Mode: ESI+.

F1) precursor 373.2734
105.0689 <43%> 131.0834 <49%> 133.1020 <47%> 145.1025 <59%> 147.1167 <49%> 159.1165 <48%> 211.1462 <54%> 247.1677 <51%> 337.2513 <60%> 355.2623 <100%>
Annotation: Ion formula C24H37O3+; adduct and structure open. RT 5.6 min.

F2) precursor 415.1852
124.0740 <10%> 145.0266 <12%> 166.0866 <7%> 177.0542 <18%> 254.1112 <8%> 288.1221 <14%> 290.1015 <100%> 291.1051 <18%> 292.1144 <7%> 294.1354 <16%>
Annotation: Tentative composition C22H27N2O6+. (p = 0.56). RT 5.6 min.
Annotated peaks: 294.1354 C18H18N2O2+•; 290.1015 C15H16NO5+; 288.1221 C16H18NO4+; 177.0542 C10H9O3+; 166.0866 C9H12NO2+

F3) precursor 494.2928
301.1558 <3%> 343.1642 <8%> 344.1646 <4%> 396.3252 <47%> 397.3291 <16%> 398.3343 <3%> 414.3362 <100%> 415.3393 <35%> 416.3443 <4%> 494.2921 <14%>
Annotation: Likely formula C27H43NO5S ([M+H]+, ion C27H44NO5S+). (p = 0.78). RT 5.5 min.
Annotated peaks: 494.2921 C27H44NO5S+ precursor; 414.3362 C27H44NO2+; 396.3252 C27H42NO+

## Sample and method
Organisms in the study include: Homo sapiens, Rattus norvegicus
MS platform: maXis
Preparation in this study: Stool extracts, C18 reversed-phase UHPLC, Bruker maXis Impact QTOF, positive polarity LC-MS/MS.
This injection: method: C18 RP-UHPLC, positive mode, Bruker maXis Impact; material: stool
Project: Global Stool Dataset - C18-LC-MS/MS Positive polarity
